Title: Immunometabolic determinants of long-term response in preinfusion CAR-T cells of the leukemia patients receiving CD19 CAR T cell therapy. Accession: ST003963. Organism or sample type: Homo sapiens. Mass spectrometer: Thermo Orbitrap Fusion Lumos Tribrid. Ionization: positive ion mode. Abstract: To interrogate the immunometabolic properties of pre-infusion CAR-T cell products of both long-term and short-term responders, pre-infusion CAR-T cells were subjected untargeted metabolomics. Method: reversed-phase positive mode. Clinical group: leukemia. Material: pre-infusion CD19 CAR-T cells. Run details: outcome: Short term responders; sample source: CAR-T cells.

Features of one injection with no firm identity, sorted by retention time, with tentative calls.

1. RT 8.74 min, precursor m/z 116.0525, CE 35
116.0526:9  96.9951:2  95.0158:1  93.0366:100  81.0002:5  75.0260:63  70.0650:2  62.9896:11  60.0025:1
Reads as aluminium adduct ion (AlC3H9N2O+). Confidence 0.74.

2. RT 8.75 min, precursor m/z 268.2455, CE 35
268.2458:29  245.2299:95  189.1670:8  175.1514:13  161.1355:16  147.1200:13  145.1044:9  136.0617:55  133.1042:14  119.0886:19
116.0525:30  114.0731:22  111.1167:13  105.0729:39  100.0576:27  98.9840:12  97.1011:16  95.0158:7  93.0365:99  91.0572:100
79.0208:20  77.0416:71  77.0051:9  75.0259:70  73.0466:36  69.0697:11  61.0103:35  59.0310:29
No annotation.

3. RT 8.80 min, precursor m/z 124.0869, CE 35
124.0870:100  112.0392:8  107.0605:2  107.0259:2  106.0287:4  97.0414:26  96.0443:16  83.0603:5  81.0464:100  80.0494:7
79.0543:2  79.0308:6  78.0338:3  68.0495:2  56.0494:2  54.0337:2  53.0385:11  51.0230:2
C6H10N3+; most likely C6H9N3 as [M+H]+. No structure assigned.

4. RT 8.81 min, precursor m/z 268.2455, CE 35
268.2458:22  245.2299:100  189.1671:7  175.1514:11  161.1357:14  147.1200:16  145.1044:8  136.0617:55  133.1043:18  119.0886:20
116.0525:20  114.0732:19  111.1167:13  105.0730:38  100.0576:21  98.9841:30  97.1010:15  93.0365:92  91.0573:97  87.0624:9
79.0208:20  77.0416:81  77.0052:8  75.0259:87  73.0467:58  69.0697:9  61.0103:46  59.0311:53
Unassigned.

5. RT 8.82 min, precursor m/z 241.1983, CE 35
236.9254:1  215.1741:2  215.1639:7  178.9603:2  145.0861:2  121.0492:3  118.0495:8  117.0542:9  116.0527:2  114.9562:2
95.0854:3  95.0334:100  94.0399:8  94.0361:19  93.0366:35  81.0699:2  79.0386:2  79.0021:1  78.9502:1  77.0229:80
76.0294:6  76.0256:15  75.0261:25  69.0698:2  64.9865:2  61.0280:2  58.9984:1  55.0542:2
No annotation.

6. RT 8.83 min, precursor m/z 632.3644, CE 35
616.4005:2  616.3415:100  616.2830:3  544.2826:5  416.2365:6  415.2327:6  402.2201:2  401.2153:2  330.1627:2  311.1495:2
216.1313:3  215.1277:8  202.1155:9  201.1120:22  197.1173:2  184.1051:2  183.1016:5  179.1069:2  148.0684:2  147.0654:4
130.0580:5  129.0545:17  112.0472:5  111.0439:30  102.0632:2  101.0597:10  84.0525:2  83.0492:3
By mass alone: 129.0545 C6H9O3+, 111.0439 C6H7O2+, 101.0597 C5H9O2+.

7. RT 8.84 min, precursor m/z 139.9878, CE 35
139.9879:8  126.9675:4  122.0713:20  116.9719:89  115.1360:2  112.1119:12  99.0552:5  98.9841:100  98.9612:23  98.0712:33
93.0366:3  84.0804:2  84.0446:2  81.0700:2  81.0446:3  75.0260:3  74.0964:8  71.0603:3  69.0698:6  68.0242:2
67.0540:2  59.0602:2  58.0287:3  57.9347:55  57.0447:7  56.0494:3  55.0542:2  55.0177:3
Likely inorganic or metal-containing ion. A better scan would help confirm this. Confidence 0.78.

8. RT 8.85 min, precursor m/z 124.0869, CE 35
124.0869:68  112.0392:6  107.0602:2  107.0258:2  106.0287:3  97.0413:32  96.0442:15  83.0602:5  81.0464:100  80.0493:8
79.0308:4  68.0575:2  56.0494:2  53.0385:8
C6H10N3+; most likely C6H9N3 as [M+H]+. No structure assigned. The spectrum may be mixed.

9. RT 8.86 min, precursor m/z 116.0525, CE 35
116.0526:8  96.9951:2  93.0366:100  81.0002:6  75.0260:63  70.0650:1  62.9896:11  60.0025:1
Reads as aluminium adduct ion (AlC3H9N2O+). Confidence 0.74.

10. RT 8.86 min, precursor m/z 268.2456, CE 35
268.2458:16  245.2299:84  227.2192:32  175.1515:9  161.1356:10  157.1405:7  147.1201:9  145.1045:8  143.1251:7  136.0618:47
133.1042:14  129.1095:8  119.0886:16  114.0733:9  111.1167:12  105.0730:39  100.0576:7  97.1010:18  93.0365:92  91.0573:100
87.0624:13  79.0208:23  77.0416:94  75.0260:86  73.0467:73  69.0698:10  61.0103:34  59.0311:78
Unassigned.

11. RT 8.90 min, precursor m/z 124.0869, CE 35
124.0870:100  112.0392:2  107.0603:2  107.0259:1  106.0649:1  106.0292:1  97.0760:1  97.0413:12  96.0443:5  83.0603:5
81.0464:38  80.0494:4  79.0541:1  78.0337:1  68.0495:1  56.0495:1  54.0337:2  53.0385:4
C6H10N3+; most likely C6H9N3 as [M+H]+. No structure assigned.

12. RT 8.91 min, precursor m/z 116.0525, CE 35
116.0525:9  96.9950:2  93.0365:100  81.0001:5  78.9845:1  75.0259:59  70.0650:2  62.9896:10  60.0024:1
Reads as aluminium adduct ion (AlC3H9N2O+). Confidence 0.74.

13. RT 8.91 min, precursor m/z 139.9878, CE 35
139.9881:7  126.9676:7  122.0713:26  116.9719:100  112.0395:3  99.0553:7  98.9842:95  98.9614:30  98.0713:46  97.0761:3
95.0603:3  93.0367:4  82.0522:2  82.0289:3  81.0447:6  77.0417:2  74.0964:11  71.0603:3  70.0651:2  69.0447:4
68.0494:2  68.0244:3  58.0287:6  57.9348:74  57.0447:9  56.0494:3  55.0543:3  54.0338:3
Likely inorganic or metal-containing ion. A better scan would help confirm this. Confidence 0.78.

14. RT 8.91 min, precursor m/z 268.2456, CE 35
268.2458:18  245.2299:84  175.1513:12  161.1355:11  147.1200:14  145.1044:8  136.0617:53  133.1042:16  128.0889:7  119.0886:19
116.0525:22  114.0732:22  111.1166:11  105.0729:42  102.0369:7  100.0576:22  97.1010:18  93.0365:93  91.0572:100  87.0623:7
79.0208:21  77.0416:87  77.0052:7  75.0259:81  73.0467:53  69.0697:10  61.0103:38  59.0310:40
Unassigned.

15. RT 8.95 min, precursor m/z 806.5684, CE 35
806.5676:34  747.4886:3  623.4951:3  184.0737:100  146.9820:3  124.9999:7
C46H81NO8P+; most likely C46H80NO8P as [M+H]+. No structure assigned. Confidence 0.90.
Fragment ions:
  124.9999 C2H6O4P+
  184.0737 C5H15NO4P+
  806.5676 precursor
